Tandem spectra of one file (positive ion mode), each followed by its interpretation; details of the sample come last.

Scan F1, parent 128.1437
128.1436;100(precursor)  58.0649;23(C3H8N+ (C5H10 lost))  98.0968;21(C6H12N+ (C2H6 lost))  69.0696;20(C5H9+ (C3H9N lost))
55.0546;20(C4H7+ (C4H11N lost))  55.0852;15  85.0760;14  113.1072;14
87.0909;10  83.0848;7(C6H11+ (C2H7N lost))  84.0785;6
Identity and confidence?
Ion C8H18N+, likely [M+H]+ of C8H17N; structure open. Confidence 0.86. Elutes at 14.1 min.
Chance of each structure for C8H17N [M+H]+: 2-cyclohexylethanamine, NCCC1CCCCC1 0.04 | 2,3,4,4-tetramethylpyrrolidine, CC1NCC(C)(C)C1C 0.04 | Coniine, CCCC1CCCCN1 0.03 | other 0.89

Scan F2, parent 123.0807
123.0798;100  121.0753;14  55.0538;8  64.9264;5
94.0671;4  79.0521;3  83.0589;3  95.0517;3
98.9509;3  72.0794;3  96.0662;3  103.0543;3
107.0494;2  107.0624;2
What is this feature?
Best ion formula, uncertain: C8H11O+. A better scan would help confirm this. Elutes at 14.1 min.

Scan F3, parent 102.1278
102.1275;100(precursor)  58.0653;38(C3H8N+ (C3H8 lost))  74.0959;19(C4H12N+ (C2H4 lost))  59.0598;10
46.0652;10(C2H8N+ (C4H8 lost))  72.0816;3(C4H10N+ (C2H6 lost))  59.0680;2  75.1003;2
45.0518;1  60.0622;1  59.9940;1
Best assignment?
[M+H]+ of C6H15N, probably Triethylamine, CCN(CC)CC. Class: Organonitrogen compounds. Confidence 0.82. Elutes at 14.2 min.
Chance of each structure for C6H15N [M+H]+: Triethylamine, CCN(CC)CC 0.82 | other 0.18

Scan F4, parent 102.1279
102.1283;100(precursor)  58.0652;36(C3H8N+ (C3H8 lost))  74.0957;22(C4H12N+ (C2H4 lost))  59.0605;10
46.0654;10(C2H8N+ (C4H8 lost))  72.0809;3(C4H10N+ (C2H6 lost))  59.0678;2  75.1005;1
60.0410;1  47.0693;1  73.0906;1  59.9752;1
97.9231;1
Annotation?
[M+H]+ of C6H15N, probably Triethylamine, CCN(CC)CC. Class: Organonitrogen compounds. Confidence 0.82. Elutes at 14.2 min.
Chance of each structure for C6H15N [M+H]+: Triethylamine, CCN(CC)CC 0.82 | other 0.18

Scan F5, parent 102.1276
102.1278;100(precursor)  58.0651;36(C3H8N+ (C3H8 lost))  74.0961;20(C4H12N+ (C2H4 lost))  46.0649;13(C2H8N+ (C4H8 lost))
59.0605;8  72.0813;3(C4H10N+ (C2H6 lost))  60.0573;2  84.0788;2
59.0672;1  53.9974;1  100.1115;1
Best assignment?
[M+H]+ of C6H15N, probably Triethylamine, CCN(CC)CC. Class: Organonitrogen compounds. Confidence 0.82. Elutes at 14.1 min.
Chance of each structure for C6H15N [M+H]+: Triethylamine, CCN(CC)CC 0.82 | other 0.18

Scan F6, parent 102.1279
102.1277;100(precursor)  58.0647;35(C3H8N+ (C3H8 lost))  74.0962;17(C4H12N+ (C2H4 lost))  59.0600;14
46.0649;12(C2H8N+ (C4H8 lost))  72.0802;6(C4H10N+ (C2H6 lost))  75.1006;2  54.0544;1
86.0956;1  47.0682;1
Identity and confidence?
[M+H]+ of C6H15N, probably Triethylamine, CCN(CC)CC. Class: Organonitrogen compounds. Confidence 0.82. Elutes at 14.1 min.
Chance of each structure for C6H15N [M+H]+: Triethylamine, CCN(CC)CC 0.82 | other 0.18

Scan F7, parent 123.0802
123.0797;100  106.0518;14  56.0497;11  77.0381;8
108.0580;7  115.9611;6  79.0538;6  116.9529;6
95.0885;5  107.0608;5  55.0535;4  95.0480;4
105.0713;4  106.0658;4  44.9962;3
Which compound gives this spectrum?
Ion C8H11O+, likely [M+H]+ of C8H10O; structure open. Elutes at 14.1 min.

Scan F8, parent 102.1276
102.1278;100(precursor)  58.0649;36(C3H8N+ (C3H8 lost))  74.0971;19(C4H12N+ (C2H4 lost))  59.0605;12
46.0643;7(C2H8N+ (C4H8 lost))  72.0807;4(C4H10N+ (C2H6 lost))  73.0881;2  73.0724;2
48.9634;1  53.0148;1  60.0616;1  98.9508;1
60.0427;1  96.9530;1  45.9089;1  74.0331;1
Which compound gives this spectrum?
[M+H]+ of C6H15N, probably Triethylamine, CCN(CC)CC. Class: Organonitrogen compounds. Confidence 0.82. Elutes at 14.1 min.
Chance of each structure for C6H15N [M+H]+: Triethylamine, CCN(CC)CC 0.82 | other 0.18

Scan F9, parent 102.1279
102.1279;100(precursor)  58.0650;36(C3H8N+ (C3H8 lost))  74.0967;17(C4H12N+ (C2H4 lost))  59.0601;12
46.0647;9(C2H8N+ (C4H8 lost))  72.0815;5(C4H10N+ (C2H6 lost))  75.0998;2  75.1089;1
58.0313;1
What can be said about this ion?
[M+H]+ of C6H15N, probably Triethylamine, CCN(CC)CC. Class: Organonitrogen compounds. Confidence 0.82. Elutes at 14.2 min.
Chance of each structure for C6H15N [M+H]+: Triethylamine, CCN(CC)CC 0.82 | other 0.18

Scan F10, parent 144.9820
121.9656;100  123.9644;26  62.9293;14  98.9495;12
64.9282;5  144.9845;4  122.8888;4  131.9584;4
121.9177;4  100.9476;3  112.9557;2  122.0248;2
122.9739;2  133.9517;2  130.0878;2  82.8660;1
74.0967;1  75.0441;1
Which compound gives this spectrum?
Reads as inorganic or metal-containing ion. Confidence 0.80. Elutes at 14.2 min.

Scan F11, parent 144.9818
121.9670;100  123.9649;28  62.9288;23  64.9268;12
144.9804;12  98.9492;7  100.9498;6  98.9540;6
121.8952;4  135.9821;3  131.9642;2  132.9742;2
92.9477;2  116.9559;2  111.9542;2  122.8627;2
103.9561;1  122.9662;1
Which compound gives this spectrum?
Reads as inorganic or metal-containing ion. Confidence 0.80. Elutes at 14.2 min.

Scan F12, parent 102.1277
102.1278;100(precursor)  58.0651;34(C3H8N+ (C3H8 lost))  74.0960;22(C4H12N+ (C2H4 lost))  46.0650;14(C2H8N+ (C4H8 lost))
59.0605;8  72.0801;5(C4H10N+ (C2H6 lost))  59.0682;1  59.9369;1
53.9975;1  47.0616;1  55.8964;1
What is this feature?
[M+H]+ of C6H15N, probably Triethylamine, CCN(CC)CC. Class: Organonitrogen compounds. Confidence 0.82. Elutes at 14.2 min.
Chance of each structure for C6H15N [M+H]+: Triethylamine, CCN(CC)CC 0.82 | other 0.18

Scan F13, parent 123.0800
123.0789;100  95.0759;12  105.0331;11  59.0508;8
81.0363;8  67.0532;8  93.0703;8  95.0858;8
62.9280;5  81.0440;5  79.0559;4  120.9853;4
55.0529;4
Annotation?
Best ion formula, uncertain: C8H11O+. Elutes at 14.1 min.

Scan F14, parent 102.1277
102.1276;100(precursor)  58.0652;41(C3H8N+ (C3H8 lost))  74.0961;20(C4H12N+ (C2H4 lost))  72.0804;8(C4H10N+ (C2H6 lost))
59.0603;8  46.0653;7(C2H8N+ (C4H8 lost))  75.0994;2  60.0782;1
60.0633;1  58.9807;1  98.0062;1  59.0029;1
What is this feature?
[M+H]+ of C6H15N, probably Triethylamine, CCN(CC)CC. Class: Organonitrogen compounds. Confidence 0.82. Elutes at 14.2 min.
Chance of each structure for C6H15N [M+H]+: Triethylamine, CCN(CC)CC 0.82 | other 0.18

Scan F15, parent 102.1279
102.1279;100(precursor)  58.0650;49(C3H8N+ (C3H8 lost))  74.0965;19(C4H12N+ (C2H4 lost))  46.0651;10(C2H8N+ (C4H8 lost))
72.0811;9(C4H10N+ (C2H6 lost))  59.0612;7  59.0697;2  75.1022;2
73.0879;1  100.1109;1  71.0701;1  59.0318;1
74.9858;1
Best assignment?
[M+H]+ of C6H15N, probably Triethylamine, CCN(CC)CC. Class: Organonitrogen compounds. Confidence 0.82. Elutes at 14.2 min.
Chance of each structure for C6H15N [M+H]+: Triethylamine, CCN(CC)CC 0.82 | other 0.18

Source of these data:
Organism or sample type: Dictyotales
Mass spectrometer: UHPLC-ESI-MS qTof
Study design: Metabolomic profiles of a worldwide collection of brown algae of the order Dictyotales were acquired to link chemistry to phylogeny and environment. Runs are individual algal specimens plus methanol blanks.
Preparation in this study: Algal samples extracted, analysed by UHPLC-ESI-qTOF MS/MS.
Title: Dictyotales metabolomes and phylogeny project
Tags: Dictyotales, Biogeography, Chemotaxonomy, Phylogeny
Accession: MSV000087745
